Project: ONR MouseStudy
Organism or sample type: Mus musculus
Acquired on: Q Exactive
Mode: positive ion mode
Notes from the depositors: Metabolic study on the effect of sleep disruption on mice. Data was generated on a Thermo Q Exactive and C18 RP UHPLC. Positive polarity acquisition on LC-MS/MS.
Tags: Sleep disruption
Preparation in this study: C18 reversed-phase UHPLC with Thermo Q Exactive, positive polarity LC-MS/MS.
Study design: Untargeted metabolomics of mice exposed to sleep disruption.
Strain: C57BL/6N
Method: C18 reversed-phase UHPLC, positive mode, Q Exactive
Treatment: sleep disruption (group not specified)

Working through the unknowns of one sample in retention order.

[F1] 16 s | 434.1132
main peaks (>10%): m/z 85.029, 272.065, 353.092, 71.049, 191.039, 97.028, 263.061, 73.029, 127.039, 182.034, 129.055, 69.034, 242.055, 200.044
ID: Fragments with one fitting formula: 85.029 C4H5O2+, 73.029 C3H5O2+. Tentative formulas, best first: C17H26NO8P2+ 0.26. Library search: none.

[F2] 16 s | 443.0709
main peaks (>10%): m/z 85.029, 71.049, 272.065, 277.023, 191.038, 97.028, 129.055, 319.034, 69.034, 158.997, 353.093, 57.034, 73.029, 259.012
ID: Fragments with one fitting formula: 85.029 C4H5O2+, 73.029 C3H5O2+, 69.034 C4H5O+, 57.034 C3H5O+. Tentative formulas, best first: C11H25O14P2+ 0.09. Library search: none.

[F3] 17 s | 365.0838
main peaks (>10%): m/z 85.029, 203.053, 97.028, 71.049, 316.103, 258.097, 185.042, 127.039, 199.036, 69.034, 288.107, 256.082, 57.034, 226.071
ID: Ion formula probably C12H22KO10+. This ion alone may not settle the call.

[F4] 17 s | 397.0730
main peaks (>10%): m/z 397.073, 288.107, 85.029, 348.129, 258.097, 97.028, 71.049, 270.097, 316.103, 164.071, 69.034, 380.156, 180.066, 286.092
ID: Ion formula probably C12H22KO12+. This ion alone may not settle the call.

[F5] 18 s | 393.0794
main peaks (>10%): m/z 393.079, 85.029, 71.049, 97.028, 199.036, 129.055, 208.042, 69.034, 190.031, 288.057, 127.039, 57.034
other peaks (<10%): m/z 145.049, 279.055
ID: Likely formula C13H22O11 ([M+K]+, ion C13H22KO11+). This ion alone may not settle the call.
Annotated peaks: m/z 393.079 C13H22KO11+ precursor; m/z 199.036 C7H12KO4+ (loss of C6H10O7); m/z 145.049 C6H9O4+; m/z 129.055 C6H9O3+; m/z 127.039 C6H7O3+; m/z 97.028 C5H5O2+; m/z 85.029 C4H5O2+; m/z 71.049 C4H7O+; m/z 69.034 C4H5O+; m/z 57.034 C3H5O+

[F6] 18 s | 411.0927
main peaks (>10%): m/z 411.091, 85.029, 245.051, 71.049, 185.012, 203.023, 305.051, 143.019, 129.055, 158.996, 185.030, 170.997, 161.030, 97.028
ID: Fragments with one fitting formula: 85.029 C4H5O2+. No formula scored well. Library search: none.

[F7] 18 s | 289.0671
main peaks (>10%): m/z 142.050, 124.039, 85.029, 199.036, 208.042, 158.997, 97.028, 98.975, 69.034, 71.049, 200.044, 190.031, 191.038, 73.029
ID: Fragments with one fitting formula: 142.050 C6H8NO3+, 85.029 C4H5O2+, 73.029 C3H5O2+, 69.034 C4H5O+. No formula scored well. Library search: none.

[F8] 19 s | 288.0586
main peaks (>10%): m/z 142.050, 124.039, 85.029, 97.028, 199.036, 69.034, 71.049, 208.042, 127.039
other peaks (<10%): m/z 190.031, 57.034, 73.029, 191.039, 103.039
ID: Fragments with one fitting formula: 142.050 C6H8NO3+, 103.039 C4H7O3+, 85.029 C4H5O2+, 73.029 C3H5O2+, 69.034 C4H5O+, 57.034 C3H5O+. No formula scored well. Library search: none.

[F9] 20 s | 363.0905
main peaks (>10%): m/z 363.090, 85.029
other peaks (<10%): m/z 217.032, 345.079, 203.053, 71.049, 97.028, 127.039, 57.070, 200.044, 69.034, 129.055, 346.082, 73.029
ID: Ion formula probably C12H20NaO11+. This ion alone may not settle the call.
Annotated peaks: m/z 363.090 C12H20NaO11+ precursor; m/z 345.079 C12H18NaO10+ (loss of H2O); m/z 217.032 C6H10NaO7+ (loss of C6H10O4); m/z 203.053 C6H12NaO6+ (loss of C6H8O5); m/z 129.055 C6H9O3+; m/z 127.039 C6H7O3+; m/z 97.028 C5H5O2+; m/z 85.029 C4H5O2+; m/z 73.029 C3H5O2+; m/z 71.049 C4H7O+; m/z 69.034 C4H5O+; m/z 57.070 C4H9+

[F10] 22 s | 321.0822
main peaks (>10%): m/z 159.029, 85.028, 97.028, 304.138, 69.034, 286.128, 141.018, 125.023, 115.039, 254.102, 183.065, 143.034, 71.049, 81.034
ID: Ion formula probably C12H17O10+.
Annotated peaks: m/z 183.065 C9H11O4+ (loss of C3H6O6); m/z 159.029 C6H7O5+ (loss of C6H10O5); m/z 143.034 C6H7O4+ (loss of C6H10O6); m/z 141.018 C6H5O4+ (loss of C6H12O6); m/z 125.023 C6H5O3+ (loss of C6H12O7); m/z 115.039 C5H7O3+; m/z 97.028 C5H5O2+; m/z 85.028 C4H5O2+; m/z 81.034 C5H5O+; m/z 71.049 C4H7O+; m/z 69.034 C4H5O+

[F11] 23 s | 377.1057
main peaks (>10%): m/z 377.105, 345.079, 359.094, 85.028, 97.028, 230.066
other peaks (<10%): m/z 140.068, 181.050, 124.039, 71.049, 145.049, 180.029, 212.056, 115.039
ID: Likely formula C13H22O11 ([M+Na]+, ion C13H22NaO11+). This ion alone may not settle the call.
Annotated peaks: m/z 377.105 C13H22NaO11+ precursor; m/z 359.094 C13H20NaO10+ (loss of H2O); m/z 345.079 C12H18NaO10+ (loss of CH4O); m/z 181.050 C9H9O4+ (loss of C4H13NaO7); m/z 145.049 C6H9O4+; m/z 115.039 C5H7O3+; m/z 97.028 C5H5O2+; m/z 85.028 C4H5O2+; m/z 71.049 C4H7O+

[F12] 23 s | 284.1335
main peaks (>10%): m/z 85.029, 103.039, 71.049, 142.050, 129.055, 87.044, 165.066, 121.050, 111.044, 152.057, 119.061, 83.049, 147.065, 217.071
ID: Ion formula probably C10H22NO8+. This ion alone may not settle the call.
Annotated peaks: m/z 217.071 C9H13O6+ (loss of CH9NO2); m/z 147.065 C6H11O4+ (loss of C4H11NO4); m/z 142.050 C6H8NO3+ (loss of C4H14O5); m/z 129.055 C6H9O3+ (loss of C4H13NO5); m/z 121.050 C4H9O4+ (loss of C6H13NO4); m/z 111.044 C6H7O2+ (loss of C4H15NO6); m/z 103.039 C4H7O3+ (loss of C6H15NO5); m/z 87.044 C4H7O2+ (loss of C6H15NO6); m/z 85.029 C4H5O2+ (loss of C6H17NO6); m/z 83.049 C5H7O+; m/z 71.049 C4H7O+

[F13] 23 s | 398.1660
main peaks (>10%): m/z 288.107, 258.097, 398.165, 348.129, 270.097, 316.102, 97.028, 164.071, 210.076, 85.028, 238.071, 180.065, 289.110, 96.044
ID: Likely formula C15H27NO11 ([M+H]+, ion C15H28NO11+).
Candidates for C15H27NO11 [M+H]+, with the chance of each: beta-Galp-(1->4)-GlcpNAc-OMe, COC1OC(CO)C(OC2OC(CO)C(O)C(O)C2O)C(O)C1NC(C)=O: 0.08; COC1OC(CO)C(O)C(OC2OC(CO)C(O)C(O)C2NC(C)=O)C1O: 0.05; COC1OC(CO)C(O)C(OC2OC(CO)C(O)C(O)C2O)C1NC(C)=O: 0.04; COC1C(OC2C(CO)OC(O)C(NC(C)=O)C2O)OC(CO)C(O)C1O: 0.04; other: 0.79
Annotated peaks: m/z 398.165 C15H28NO11+ precursor; m/z 348.129 C14H22NO9+ (loss of CH6O2); m/z 316.102 C13H18NO8+ (loss of C2H10O3); m/z 288.107 C12H18NO7+ (loss of C3H10O4); m/z 270.097 C12H16NO6+ (loss of C3H12O5); m/z 210.076 C10H12NO4+ (loss of C5H16O7); m/z 180.065 C9H10NO3+; m/z 164.071 C9H10NO2+; m/z 97.028 C5H5O2+; m/z 96.044 C5H6NO+; m/z 85.028 C4H5O2+

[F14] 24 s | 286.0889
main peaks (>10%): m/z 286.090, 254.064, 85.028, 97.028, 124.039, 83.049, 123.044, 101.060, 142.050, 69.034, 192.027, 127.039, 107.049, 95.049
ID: Mass differences fit CH4O to 254.064. Tentative formulas, best first: C10H17NNaO7+ 0.73; C8H20N3O4S2+ 0.09. The first would be C10H17NO7 as [M+Na]+. Assuming C10H17NNaO7+: fragment formulas: 254.064 C9H13NNaO6+, 142.050 C6H8NO3+, 127.039 C6H7O3+, 124.039 C6H6NO2+, 123.044 C7H7O2+, 107.049 C7H7O+, 101.060 C5H9O2+, 97.028 C5H5O2+, 95.049 C6H7O+, 85.028 C4H5O2+, 83.049 C5H7O+, 69.034 C4H5O+. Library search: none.

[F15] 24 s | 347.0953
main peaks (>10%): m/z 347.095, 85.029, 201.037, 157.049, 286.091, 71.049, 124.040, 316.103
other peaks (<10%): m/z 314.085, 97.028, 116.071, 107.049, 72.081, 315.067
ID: Mass differences fit C6H10O4 to 201.037. Fragments with one fitting formula: 116.071 C5H10NO2+, 85.029 C4H5O2+, 72.081 C4H10N+. No formula scored well. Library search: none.

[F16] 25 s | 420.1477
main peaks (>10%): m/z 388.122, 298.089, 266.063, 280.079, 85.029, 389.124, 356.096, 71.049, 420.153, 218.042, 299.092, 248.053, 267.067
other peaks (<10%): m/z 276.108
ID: Likely formula C15H27NO11 ([M+Na]+, ion C15H27NNaO11+). This ion alone may not settle the call.
Annotated peaks: m/z 388.122 C14H23NNaO10+ (loss of CH4O); m/z 298.089 C11H17NNaO7+ (loss of C4H10O4); m/z 276.108 C11H18NO7+ (loss of C4H9NaO4); m/z 248.053 C9H12O8+•; m/z 85.029 C4H5O2+; m/z 71.049 C4H7O+

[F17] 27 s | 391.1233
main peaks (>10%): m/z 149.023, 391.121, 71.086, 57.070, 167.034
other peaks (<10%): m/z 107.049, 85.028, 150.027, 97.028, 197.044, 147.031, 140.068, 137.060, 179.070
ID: Fragments with one fitting formula: 85.028 C4H5O2+, 71.086 C5H11+, 57.070 C4H9+. No formula scored well. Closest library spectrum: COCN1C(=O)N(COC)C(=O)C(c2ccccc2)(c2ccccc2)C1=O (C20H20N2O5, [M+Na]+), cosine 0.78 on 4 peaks; too weak to name it.

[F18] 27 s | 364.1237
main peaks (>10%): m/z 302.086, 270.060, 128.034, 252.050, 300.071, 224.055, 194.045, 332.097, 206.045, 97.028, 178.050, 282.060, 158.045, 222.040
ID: Mass differences fit CH4O to 332.097. Fragments with one fitting formula: 128.034 C5H6NO3+. No formula scored well. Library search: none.

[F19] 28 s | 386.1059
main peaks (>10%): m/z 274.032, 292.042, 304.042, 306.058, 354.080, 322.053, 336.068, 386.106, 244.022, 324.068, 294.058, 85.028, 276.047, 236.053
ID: Mass differences fit CH4O to 354.080. Fragments with one fitting formula: 85.028 C4H5O2+. Tentative formulas, best first: C14H21NNaO10+ 0.36. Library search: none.

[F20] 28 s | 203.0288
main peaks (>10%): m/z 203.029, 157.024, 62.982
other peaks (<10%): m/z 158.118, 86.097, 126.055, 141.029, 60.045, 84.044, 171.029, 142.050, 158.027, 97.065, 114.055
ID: Mass differences fit CH2O2 to 157.024. Fragments with one fitting formula: 141.029 C5H5N2O3+, 60.045 C2H6NO+. No formula scored well. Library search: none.

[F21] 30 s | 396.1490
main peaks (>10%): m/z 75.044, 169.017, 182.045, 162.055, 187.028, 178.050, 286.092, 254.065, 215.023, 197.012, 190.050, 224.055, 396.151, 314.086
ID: Likely formula C15H25NO11 ([M+H]+, ion C15H26NO11+). A better scan would help confirm this.
Annotated peaks: m/z 396.151 C15H26NO11+ precursor; m/z 314.086 C13H16NO8+ (loss of C2H10O3); m/z 286.092 C12H16NO7+ (loss of C3H10O4); m/z 190.050 C10H8NO3+; m/z 182.045 C8H8NO4+; m/z 178.050 C9H8NO3+; m/z 162.055 C9H8NO2+; m/z 75.044 C3H7O2+

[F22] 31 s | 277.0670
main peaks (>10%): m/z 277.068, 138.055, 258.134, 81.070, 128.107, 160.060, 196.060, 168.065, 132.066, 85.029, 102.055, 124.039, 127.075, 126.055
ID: Fragments with one fitting formula: 132.066 C5H10NO3+, 102.055 C4H8NO2+, 85.029 C4H5O2+, 81.070 C6H9+. No formula scored well. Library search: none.

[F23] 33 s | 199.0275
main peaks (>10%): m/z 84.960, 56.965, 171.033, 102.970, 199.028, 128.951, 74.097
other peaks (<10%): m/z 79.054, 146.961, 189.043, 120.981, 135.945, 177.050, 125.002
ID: Mass differences fit CO to 171.033. Fragments with one fitting formula: 79.054 C6H7+. No formula scored well. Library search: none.

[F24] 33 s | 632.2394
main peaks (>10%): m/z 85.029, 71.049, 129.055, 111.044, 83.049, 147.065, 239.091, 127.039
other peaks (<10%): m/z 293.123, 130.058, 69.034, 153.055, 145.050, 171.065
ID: Ion formula probably C24H42NO18+.
Annotated peaks: m/z 293.123 C12H21O8+; m/z 239.091 C12H15O5+; m/z 147.065 C6H11O4+; m/z 129.055 C6H9O3+; m/z 127.039 C6H7O3+; m/z 111.044 C6H7O2+; m/z 85.029 C4H5O2+; m/z 83.049 C5H7O+; m/z 71.049 C4H7O+; m/z 69.034 C4H5O+

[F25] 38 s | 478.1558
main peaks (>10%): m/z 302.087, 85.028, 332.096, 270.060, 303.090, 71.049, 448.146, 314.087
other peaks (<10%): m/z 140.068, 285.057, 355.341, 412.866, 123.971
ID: Mass differences fit CH2O to 448.146. Fragments with one fitting formula: 85.028 C4H5O2+. No formula scored well. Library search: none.

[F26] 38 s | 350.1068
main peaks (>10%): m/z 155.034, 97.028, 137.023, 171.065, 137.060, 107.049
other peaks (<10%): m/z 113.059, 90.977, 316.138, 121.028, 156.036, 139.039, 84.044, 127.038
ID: Tentative formulas, best first: C13H20NO10+ 0.63. Assuming C13H20NO10+: peaks explained: 171.065 C8H11O4+, 155.034 C7H7O4+, 139.039 C7H7O3+, 137.060 C8H9O2+, 137.023 C7H5O3+, 127.038 C6H7O3+, 121.028 C7H5O2+, 113.059 C6H9O2+, 107.049 C7H7O+, 97.028 C5H5O2+. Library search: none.

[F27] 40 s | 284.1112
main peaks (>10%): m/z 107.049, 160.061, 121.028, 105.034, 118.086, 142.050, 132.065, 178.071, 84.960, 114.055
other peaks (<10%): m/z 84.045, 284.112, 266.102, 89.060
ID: Tentative formulas, best first: C13H18NO6+ 0.79. The first would be C13H17NO6 as [M+H]+. Assuming C13H18NO6+: fragment formulas: 266.102 C13H16NO5+, 178.071 C6H12NO5+, 160.061 C6H10NO4+, 142.050 C6H8NO3+, 132.065 C5H10NO3+, 121.028 C7H5O2+, 118.086 C5H12NO2+, 114.055 C5H8NO2+, 107.049 C7H7O+, 105.034 C7H5O+, 89.060 C4H9O2+, 84.045 C4H6NO+. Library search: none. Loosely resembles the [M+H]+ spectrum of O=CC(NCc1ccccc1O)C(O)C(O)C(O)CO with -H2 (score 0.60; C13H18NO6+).

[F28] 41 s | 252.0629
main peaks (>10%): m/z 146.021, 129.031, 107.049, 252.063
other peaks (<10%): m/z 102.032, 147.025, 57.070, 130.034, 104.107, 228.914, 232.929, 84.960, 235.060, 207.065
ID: Fragments with one fitting formula: 57.070 C4H9+. Tentative formulas, best first: C8H15NO6P+ 0.45. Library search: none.

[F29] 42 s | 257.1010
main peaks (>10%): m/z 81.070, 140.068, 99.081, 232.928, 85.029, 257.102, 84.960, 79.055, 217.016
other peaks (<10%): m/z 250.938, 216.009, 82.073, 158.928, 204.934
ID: Ion formula probably C12H17O6+.
Annotated peaks: m/z 257.102 C12H17O6+ precursor; m/z 99.081 C6H11O+ (loss of C6H6O5); m/z 85.029 C4H5O2+ (loss of C8H12O4); m/z 81.070 C6H9+ (loss of C6H8O6); m/z 79.055 C6H7+ (loss of C6H10O6)
